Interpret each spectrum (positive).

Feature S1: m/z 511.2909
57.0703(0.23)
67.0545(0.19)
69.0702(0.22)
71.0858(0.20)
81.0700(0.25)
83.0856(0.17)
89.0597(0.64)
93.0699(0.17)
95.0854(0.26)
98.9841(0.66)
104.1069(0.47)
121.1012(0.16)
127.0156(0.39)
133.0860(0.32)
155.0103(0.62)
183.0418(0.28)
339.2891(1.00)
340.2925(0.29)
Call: Tentative composition C27H43O9+. This spectrum alone may not be enough to confirm it. Estimated probability 0.56. RT 5.6 min.
Peak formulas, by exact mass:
  57.0703: C4H9+
  67.0545: C5H7+
  69.0702: C5H9+
  71.0858: C5H11+
  81.0700: C6H9+
  83.0856: C6H11+
  89.0597: C4H9O2+
  93.0699: C7H9+
  95.0854: C7H11+
  121.1012: C9H13+
  133.0860: C6H13O3+
  339.2891: C21H39O3+

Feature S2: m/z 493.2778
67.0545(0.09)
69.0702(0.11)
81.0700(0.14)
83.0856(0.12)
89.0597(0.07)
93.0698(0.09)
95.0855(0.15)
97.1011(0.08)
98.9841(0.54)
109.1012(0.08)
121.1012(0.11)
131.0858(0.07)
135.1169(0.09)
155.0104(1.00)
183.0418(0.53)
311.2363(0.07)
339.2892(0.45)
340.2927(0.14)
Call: Candidate ion formulas, none certain: C25H42NaO8+ (95% of fragment height). Small ions: 135.1169 C10H15+, 131.0858 C10H11+, 121.1012 C9H13+, 109.1012 C8H13+, 97.1011 C7H13+, 95.0855 C7H11+, 93.0698 C7H9+, 89.0597 C4H9O2+, 83.0856 C6H11+, 81.0700 C6H9+, 69.0702 C5H9+, 67.0545 C5H7+. RT 5.6 min.

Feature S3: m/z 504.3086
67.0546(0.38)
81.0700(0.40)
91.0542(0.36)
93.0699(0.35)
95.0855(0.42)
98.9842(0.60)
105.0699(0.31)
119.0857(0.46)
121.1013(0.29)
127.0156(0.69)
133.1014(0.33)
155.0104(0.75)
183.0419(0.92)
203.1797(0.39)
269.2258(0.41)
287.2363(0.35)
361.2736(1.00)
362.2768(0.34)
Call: Likely formula C25H43O7P ([M+NH4]+, ion C25H47NO7P+). Estimated probability 0.89. RT 5.6 min.
Candidates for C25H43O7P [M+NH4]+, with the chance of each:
  CCCCCC=CCC=CCC=CCC=CCCCC(=O)OCC(O)COP(=O)(O)OCC (in silico): 17%
  CCCCCC=CCC=CCC=CCC=CCCCC(=O)OC(CO)COP(=O)(O)OCC (in silico): 4%
  other: 79%
Peak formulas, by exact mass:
  67.0546: C5H7+
  81.0700: C6H9+
  91.0542: C7H7+
  93.0699: C7H9+
  95.0855: C7H11+
  98.9842: H4O4P+
  105.0699: C8H9+
  119.0857: C9H11+
  121.1013: C9H13+
  127.0156: C2H8O4P+
  133.1014: C10H13+
  155.0104: C3H8O5P+
  183.0419: C5H12O5P+
  203.1797: C15H23+
  269.2258: C20H29+
  287.2363: C20H31O+
  361.2736: C23H37O3+

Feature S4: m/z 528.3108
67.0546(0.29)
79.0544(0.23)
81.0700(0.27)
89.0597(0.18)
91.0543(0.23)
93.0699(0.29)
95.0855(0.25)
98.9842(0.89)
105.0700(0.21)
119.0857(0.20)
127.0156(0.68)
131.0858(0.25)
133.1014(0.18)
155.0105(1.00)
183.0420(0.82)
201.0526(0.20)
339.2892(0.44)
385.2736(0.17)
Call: Tentative composition C27H47NO7P+. This ion alone may not settle the call. Estimated probability 0.58. RT 5.6 min.
Peak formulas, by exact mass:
  67.0546: C5H7+
  79.0544: C6H7+
  81.0700: C6H9+
  91.0543: C7H7+
  93.0699: C7H9+
  95.0855: C7H11+
  98.9842: H4O4P+
  105.0700: C8H9+
  119.0857: C9H11+
  127.0156: C2H8O4P+
  131.0858: C10H11+
  133.1014: C10H13+
  155.0105: C3H8O5P+
  183.0420: C5H12O5P+
  201.0526: C5H14O6P+
  339.2892: C21H39O3+

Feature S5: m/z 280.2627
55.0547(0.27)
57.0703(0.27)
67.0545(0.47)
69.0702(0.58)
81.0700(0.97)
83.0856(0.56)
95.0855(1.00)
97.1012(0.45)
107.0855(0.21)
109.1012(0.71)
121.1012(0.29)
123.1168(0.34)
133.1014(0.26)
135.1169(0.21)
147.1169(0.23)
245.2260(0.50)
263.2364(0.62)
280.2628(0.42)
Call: Probably FA 18:2 amide, C18H33NO, as [M+H]+. Estimated probability 0.77. RT 5.6 min.
Peak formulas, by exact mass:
  55.0547: C4H7+
  57.0703: C4H9+
  67.0545: C5H7+
  69.0702: C5H9+
  81.0700: C6H9+
  83.0856: C6H11+
  95.0855: C7H11+
  97.1012: C7H13+
  107.0855: C8H11+
  109.1012: C8H13+
  121.1012: C9H13+
  123.1168: C9H15+
  133.1014: C10H13+
  135.1169: C10H15+
  147.1169: C11H15+
  245.2260: C18H29+ (H2O + NH3 lost)
  263.2364: C18H31O+ (NH3 lost)
  280.2628: C18H34NO+ precursor

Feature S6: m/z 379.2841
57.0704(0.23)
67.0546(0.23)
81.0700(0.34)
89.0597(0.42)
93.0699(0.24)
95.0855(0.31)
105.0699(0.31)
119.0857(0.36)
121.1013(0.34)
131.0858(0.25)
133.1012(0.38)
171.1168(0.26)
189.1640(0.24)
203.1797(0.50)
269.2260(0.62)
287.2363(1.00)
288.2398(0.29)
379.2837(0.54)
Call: Likely formula C23H38O4 ([M+H]+, ion C23H39O4+). Estimated probability 0.95. RT 5.6 min.
Peak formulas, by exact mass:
  57.0704: C4H9+
  67.0546: C5H7+
  81.0700: C6H9+
  93.0699: C7H9+
  95.0855: C7H11+
  105.0699: C8H9+
  119.0857: C9H11+
  121.1013: C9H13+
  131.0858: C10H11+
  133.1012: C10H13+
  171.1168: C13H15+
  189.1640: C14H21+
  203.1797: C15H23+
  269.2260: C20H29+
  287.2363: C20H31O+ (C3H8O3 lost)
  379.2837: C23H39O4+ precursor

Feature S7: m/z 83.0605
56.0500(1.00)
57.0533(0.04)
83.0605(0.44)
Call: Likely formula C4H6N2 ([M+H]+, ion C4H7N2+). Estimated probability 0.95. RT 5.6 min.
Candidates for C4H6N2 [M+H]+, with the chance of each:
  Fomepizole, Cc1cn[nH]c1: 39%
  4-methylimidazole, Cc1cnc[nH]1: 9%
  other: 52%
Peak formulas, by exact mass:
  56.0500: C3H6N+ (HCN lost)
  83.0605: C4H7N2+ precursor

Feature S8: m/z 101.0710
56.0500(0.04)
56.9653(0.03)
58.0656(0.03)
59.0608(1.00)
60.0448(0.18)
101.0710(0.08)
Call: Likely formula C4H8N2O ([M+H]+, ion C4H9N2O+). Estimated probability 0.78. RT 5.6 min.
Candidates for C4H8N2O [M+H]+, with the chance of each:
  N-(1-aminoethenyl)acetamide, C=C(N)NC(C)=O: 19%
  N-(methyliminomethyl)acetamide, CN=CNC(C)=O: 7%
  other: 74%
Peak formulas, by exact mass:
  56.0500: C3H6N+ (CH3NO lost)
  59.0608: C2H7N2+ (C2H2O lost)
  60.0448: C2H6NO+ (C2H3N lost)
  101.0710: C4H9N2O+ precursor

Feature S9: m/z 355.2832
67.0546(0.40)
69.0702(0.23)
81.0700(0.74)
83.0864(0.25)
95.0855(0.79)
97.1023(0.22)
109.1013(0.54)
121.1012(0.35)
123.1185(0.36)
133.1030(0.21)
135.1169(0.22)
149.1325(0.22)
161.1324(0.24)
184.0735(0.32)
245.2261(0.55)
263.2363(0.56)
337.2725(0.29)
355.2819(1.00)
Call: Neutral losses: H2O to 337.2725. Small ions: 149.1325 C11H17+, 135.1169 C10H15+, 121.1012 C9H13+, 109.1013 C8H13+, 97.1023 C7H13+, 95.0855 C7H11+, 83.0864 C6H11+, 81.0700 C6H9+, 69.0702 C5H9+, 67.0546 C5H7+. RT 5.6 min.

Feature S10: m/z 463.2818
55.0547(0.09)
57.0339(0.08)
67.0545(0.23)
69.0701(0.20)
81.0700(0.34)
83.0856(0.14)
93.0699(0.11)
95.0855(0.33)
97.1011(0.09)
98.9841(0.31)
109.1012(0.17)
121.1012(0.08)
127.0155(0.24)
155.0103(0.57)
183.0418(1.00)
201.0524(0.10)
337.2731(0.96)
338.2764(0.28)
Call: [M+H]+ of C23H43O7P; a weak lead is CCCCCC=CCC=CCCCCCCCC(=O)OCC(O)COP(=O)(O)OCC or something close to it. Likely class: Glycerophospholipids. Estimated probability 0.60. RT 5.6 min.
Candidates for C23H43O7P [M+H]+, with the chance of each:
  CCCCCC=CCC=CCCCCCCCC(=O)OCC(O)COP(=O)(O)OCC: 60%
  CCCCCC=CCC=CCCCCCCCC(=O)OC(CO)COP(=O)(O)OCC (in silico): 3%
  other: 37%
Peak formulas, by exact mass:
  55.0547: C4H7+
  57.0339: C3H5O+
  67.0545: C5H7+
  69.0701: C5H9+
  81.0700: C6H9+
  83.0856: C6H11+
  93.0699: C7H9+
  95.0855: C7H11+
  97.1011: C7H13+
  98.9841: H4O4P+
  109.1012: C8H13+
  121.1012: C9H13+
  127.0155: C2H8O4P+
  155.0103: C3H8O5P+
  183.0418: C5H12O5P+
  201.0524: C5H14O6P+
  337.2731: C21H37O3+

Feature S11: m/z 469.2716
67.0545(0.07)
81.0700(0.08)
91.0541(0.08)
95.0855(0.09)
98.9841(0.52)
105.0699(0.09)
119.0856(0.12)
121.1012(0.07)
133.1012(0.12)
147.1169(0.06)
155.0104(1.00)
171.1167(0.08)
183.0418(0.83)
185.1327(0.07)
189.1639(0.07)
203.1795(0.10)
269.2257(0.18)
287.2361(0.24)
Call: Tentative composition C25H42O6P+. This ion alone may not settle the call. Estimated probability 0.84. RT 5.6 min.
Peak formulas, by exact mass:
  67.0545: C5H7+
  81.0700: C6H9+
  91.0541: C7H7+
  95.0855: C7H11+
  98.9841: H4O4P+
  105.0699: C8H9+
  119.0856: C9H11+
  121.1012: C9H13+
  133.1012: C10H13+
  147.1169: C11H15+
  155.0104: C3H8O5P+
  171.1167: C13H15+
  183.0418: C5H12O5P+
  185.1327: C14H17+
  189.1639: C14H21+
  203.1795: C15H23+
  269.2257: C20H29+
  287.2361: C20H31O+

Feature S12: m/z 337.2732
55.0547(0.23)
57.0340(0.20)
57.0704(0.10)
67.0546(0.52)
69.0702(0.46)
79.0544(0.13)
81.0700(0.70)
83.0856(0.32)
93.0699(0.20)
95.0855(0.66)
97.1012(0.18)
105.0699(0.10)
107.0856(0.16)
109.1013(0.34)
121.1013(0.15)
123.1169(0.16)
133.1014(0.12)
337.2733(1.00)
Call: Probably MG 18:2, C21H38O4, as [M+H-H2O]+. Estimated probability 0.70. RT 5.6 min.
Peak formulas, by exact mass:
  55.0547: C4H7+
  57.0340: C3H5O+
  57.0704: C4H9+
  67.0546: C5H7+
  69.0702: C5H9+
  79.0544: C6H7+
  81.0700: C6H9+
  83.0856: C6H11+
  93.0699: C7H9+
  95.0855: C7H11+
  97.1012: C7H13+
  105.0699: C8H9+
  107.0856: C8H11+
  109.1013: C8H13+
  121.1013: C9H13+
  123.1169: C9H15+
  133.1014: C10H13+
  337.2733: C21H37O3+ precursor

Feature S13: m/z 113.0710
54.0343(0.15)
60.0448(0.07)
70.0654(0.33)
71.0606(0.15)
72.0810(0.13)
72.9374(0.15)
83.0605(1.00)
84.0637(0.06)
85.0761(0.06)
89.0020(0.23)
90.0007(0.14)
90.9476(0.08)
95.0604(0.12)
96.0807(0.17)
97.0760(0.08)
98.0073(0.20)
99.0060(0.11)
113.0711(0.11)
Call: Likely formula C5H8N2O ([M+H]+, ion C5H9N2O+). Estimated probability 0.76. RT 5.6 min.
Peak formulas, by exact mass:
  54.0343: C3H4N+ (C2H5NO lost)
  60.0448: C2H6NO+ (C3H3N lost)
  70.0654: C4H8N+ (HNCO lost)
  71.0606: C3H7N2+ (C2H2O lost)
  83.0605: C4H7N2+ (CH2O lost)
  85.0761: C4H9N2+ (CO lost)
  95.0604: C5H7N2+ (H2O lost)
  113.0711: C5H9N2O+ precursor

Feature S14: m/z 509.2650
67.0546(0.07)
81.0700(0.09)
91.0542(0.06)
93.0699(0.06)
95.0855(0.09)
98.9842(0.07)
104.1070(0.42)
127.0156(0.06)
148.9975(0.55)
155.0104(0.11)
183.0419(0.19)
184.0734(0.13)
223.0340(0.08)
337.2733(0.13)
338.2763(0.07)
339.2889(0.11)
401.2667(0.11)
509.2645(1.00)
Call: Likely formula C25H43O7P ([M+Na]+, ion C25H43NaO7P+). Estimated probability 0.89. RT 5.7 min.
Candidates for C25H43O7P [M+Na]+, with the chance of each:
  CCCCCC=CCC=CCC=CCC=CCCCC(=O)OCC(O)COP(=O)(O)OCC (in silico): 16%
  other: 84%
Peak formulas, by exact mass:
  67.0546: C5H7+
  81.0700: C6H9+
  91.0542: C7H7+
  93.0699: C7H9+
  95.0855: C7H11+
  148.9975: C2H7NaO4P+
  223.0340: C5H13NaO6P+
  509.2645: C25H43NaO7P+ precursor

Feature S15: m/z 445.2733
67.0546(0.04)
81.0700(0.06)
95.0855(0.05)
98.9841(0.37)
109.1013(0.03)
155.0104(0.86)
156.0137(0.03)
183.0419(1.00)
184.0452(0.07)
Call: Candidate ion formulas, none certain: C23H42O6P+ (100% of fragment height). Small ions: 81.0700 C6H9+. RT 5.7 min.

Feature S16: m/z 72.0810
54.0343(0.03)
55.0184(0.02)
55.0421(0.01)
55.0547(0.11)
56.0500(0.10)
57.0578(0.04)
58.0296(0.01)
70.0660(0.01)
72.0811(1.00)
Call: Likely formula C4H9N ([M+H]+, ion C4H10N+). Estimated probability 0.91. RT 5.7 min.
Candidates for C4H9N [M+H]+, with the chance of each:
  Pyrrolidine, C1CCNC1: 26%
  3-Buten-1-amine, C=CCCN: 8%
  cyclopropyl(methanidyl)azanium, [CH2-][NH2+]C1CC1: 3%
  other: 63%
Peak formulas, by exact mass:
  55.0547: C4H7+ (NH3 lost)
  56.0500: C3H6N+ (CH4 lost)
  72.0811: C4H10N+ precursor

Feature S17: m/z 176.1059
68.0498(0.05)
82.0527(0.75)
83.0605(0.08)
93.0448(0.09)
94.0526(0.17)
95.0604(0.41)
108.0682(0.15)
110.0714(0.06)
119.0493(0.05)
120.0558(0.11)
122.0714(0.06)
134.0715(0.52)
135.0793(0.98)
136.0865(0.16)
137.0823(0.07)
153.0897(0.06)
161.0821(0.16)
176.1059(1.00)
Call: Small ions: 68.0498 C4H6N+. RT 5.7 min.

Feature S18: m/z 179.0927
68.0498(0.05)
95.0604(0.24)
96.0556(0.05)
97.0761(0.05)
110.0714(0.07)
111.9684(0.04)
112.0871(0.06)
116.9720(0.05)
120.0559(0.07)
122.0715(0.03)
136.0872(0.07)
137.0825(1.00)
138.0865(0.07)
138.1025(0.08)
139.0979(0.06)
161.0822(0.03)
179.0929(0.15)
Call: Likely formula C8H10N4O ([M+H]+, ion C8H11N4O+). Estimated probability 0.85. RT 5.7 min.
Peak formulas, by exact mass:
  68.0498: C4H6N+
  95.0604: C5H7N2+ (C3H4N2O lost)
  96.0556: C4H6N3+ (C4H5NO lost)
  97.0761: C5H9N2+ (C3H2N2O lost)
  110.0714: C5H8N3+ (C3H3NO lost)
  112.0871: C5H10N3+ (C3HNO lost)
  120.0559: C6H6N3+ (C2H5NO lost)
  136.0872: C7H10N3+ (HNCO lost)
  137.0825: C6H9N4+ (C2H2O lost)
  179.0929: C8H11N4O+ precursor

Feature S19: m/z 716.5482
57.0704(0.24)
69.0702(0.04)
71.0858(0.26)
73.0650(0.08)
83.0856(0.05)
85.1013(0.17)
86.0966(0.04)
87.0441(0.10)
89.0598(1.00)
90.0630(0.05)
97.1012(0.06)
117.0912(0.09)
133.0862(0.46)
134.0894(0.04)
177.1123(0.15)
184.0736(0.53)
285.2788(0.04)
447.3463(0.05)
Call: Small ions: 97.1012 C7H13+, 89.0598 C4H9O2+, 87.0441 C4H7O2+, 85.1013 C6H13+, 83.0856 C6H11+, 71.0858 C5H11+, 57.0704 C4H9+. Often a marker: 89.0598 (polyethylene glycol unit); isomers are possible. RT 5.7 min.

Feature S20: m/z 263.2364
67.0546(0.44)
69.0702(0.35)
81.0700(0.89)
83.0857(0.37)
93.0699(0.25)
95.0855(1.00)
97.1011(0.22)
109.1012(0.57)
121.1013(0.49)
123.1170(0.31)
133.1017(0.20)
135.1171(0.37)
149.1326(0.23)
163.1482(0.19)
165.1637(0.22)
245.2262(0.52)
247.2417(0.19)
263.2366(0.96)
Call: Composition C18H31O+; not identified further. Likely class: Fatty Acyls. Estimated probability 1.00. RT 5.7 min.
Peak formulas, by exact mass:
  67.0546: C5H7+
  69.0702: C5H9+
  81.0700: C6H9+
  83.0857: C6H11+
  93.0699: C7H9+
  95.0855: C7H11+
  97.1011: C7H13+
  109.1012: C8H13+
  121.1013: C9H13+
  123.1170: C9H15+
  133.1017: C10H13+
  135.1171: C10H15+
  149.1326: C11H17+
  163.1482: C12H19+
  165.1637: C12H21+ (C6H10O lost)
  245.2262: C18H29+ (H2O lost)
  263.2366: C18H31O+ precursor

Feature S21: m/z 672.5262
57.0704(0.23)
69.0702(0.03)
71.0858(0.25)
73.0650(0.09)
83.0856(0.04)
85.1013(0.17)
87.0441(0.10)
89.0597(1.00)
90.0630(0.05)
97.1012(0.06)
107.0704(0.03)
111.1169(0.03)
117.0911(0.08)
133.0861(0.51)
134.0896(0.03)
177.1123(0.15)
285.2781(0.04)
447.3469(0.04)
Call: [M+NH4]+ of C34H70O11; a weak lead is CCCCCCCCCCCCCCOCCOCCOCCOCCOCCOCCOCCOCCOCCOCCO or something close to it. Likely class: Organooxygen compounds. Estimated probability 0.59. RT 5.7 min.
Candidates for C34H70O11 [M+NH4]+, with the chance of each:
  CCCCCCCCCCCCCCOCCOCCOCCOCCOCCOCCOCCOCCOCCOCCO: 59%
  other: 41%
Peak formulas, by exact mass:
  57.0704: C4H9+
  71.0858: C5H11+
  73.0650: C4H9O+
  85.1013: C6H13+
  87.0441: C4H7O2+
  89.0597: C4H9O2+
  97.1012: C7H13+
  117.0911: C6H13O2+
  133.0861: C6H13O3+
  177.1123: C8H17O4+

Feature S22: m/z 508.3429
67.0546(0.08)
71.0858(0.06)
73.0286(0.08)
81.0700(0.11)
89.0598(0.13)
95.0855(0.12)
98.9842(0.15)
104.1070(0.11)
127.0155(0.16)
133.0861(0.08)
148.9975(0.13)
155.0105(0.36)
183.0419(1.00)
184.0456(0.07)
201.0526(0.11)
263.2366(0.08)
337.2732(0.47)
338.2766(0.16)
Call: A weak lead: LPE 20:1, C25H50NO7P, [M+H]+. Estimated probability 0.59. RT 5.8 min.
Peak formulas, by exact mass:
  67.0546: C5H7+
  71.0858: C5H11+
  73.0286: C3H5O2+
  81.0700: C6H9+
  95.0855: C7H11+
  98.9842: H4O4P+
  104.1070: C5H14NO+
  127.0155: C2H8O4P+
  155.0105: C3H8O5P+
  183.0419: C5H12O5P+
  201.0526: C5H14O6P+
  263.2366: C18H31O+
  337.2732: C21H37O3+

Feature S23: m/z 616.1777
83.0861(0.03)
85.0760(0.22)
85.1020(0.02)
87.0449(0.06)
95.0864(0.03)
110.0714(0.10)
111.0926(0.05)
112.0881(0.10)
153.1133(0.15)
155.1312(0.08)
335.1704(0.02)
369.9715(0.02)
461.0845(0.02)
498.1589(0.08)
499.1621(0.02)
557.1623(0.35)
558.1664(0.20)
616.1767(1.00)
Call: Small ions: 111.0926 C6H11N2+, 95.0864 C7H11+, 87.0449 C4H7O2+, 85.1020 C6H13+, 85.0760 C4H9N2+, 83.0861 C6H11+. RT 5.8 min.

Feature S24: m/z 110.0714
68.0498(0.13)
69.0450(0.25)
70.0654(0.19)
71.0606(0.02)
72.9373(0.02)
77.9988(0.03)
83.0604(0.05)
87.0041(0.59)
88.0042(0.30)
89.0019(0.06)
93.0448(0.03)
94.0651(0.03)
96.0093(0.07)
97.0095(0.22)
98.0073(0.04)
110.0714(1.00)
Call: Composition C5H8N3+; not identified further. A better scan would help confirm this. RT 5.8 min.

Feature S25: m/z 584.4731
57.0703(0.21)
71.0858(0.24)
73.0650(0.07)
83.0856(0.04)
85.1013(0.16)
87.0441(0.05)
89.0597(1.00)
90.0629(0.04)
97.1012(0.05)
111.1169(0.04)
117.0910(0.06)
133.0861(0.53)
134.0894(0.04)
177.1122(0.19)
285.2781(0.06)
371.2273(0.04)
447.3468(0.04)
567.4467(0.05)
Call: [M+NH4]+ of C30H62O9; a weak lead is CCCCCCCCCCCCCCOCCOCCOCCOCCOCCOCCOCCOCCO or something close to it. Likely class: Organooxygen compounds. Estimated probability 0.50. RT 5.8 min.
Candidates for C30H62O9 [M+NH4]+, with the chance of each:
  CCCCCCCCCCCCCCOCCOCCOCCOCCOCCOCCOCCOCCO: 50%
  other: 50%
Peak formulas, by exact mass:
  57.0703: C4H9+
  71.0858: C5H11+
  73.0650: C4H9O+
  85.1013: C6H13+
  87.0441: C4H7O2+
  89.0597: C4H9O2+
  97.1012: C7H13+
  117.0910: C6H13O2+
  133.0861: C6H13O3+
  177.1122: C8H17O4+
  285.2781: C18H37O2+
  371.2273: C16H35O9+
  567.4467: C30H63O9+ (NH3 lost)

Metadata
Organism or sample type: Mus musculus
MS platform: Q-Exactive
Preparation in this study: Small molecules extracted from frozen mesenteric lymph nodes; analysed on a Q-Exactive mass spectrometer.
Time: 4 weeks
Latitude and longitude as deposited: 32.84 N, 117.26 W
Genotype: LDLR knockout
Treatment: IHH exposure in chamber
Medium: high-fat diet
Material: mesenteric lymph node
Title: Mouse Mesenteric Lymph Node Metabolites
Keywords: Mouse, Lymph Node
